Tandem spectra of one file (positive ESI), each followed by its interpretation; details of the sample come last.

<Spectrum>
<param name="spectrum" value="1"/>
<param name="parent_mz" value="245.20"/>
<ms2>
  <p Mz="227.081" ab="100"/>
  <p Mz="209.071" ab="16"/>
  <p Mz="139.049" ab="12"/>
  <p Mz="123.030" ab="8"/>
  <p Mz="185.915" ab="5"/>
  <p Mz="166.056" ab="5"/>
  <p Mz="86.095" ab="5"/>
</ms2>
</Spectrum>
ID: Likely inorganic or metal-containing ion. This scan alone may not settle the call. Confidence 0.78. RT 5.2 min.

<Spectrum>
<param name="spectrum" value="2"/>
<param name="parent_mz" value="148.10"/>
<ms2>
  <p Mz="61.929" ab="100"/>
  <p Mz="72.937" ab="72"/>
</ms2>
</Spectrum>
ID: Likely inorganic or metal-containing ion. This scan alone may not settle the call. Confidence 0.78. The spectrum may be mixed. RT 5.0 min.

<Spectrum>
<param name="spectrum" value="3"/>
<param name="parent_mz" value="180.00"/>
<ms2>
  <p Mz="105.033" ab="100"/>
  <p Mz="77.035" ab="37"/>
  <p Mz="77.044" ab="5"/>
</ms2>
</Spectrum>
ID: Likely inorganic or metal-containing ion. This scan alone may not settle the call. Confidence 0.78. RT 5.0 min.

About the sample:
Organism: Mus musculus
MS platform: ABI Sciex 5600 TripleTOF
Study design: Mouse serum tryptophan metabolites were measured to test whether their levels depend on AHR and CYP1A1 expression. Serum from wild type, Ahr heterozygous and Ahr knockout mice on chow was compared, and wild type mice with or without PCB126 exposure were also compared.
This injection: genotype: wild type; material: serum; treatment: PCB126; chromatography: Reversed phase; ACQUITY UPLC BEH C18 (100 x 2.1mm,1.7um)
Data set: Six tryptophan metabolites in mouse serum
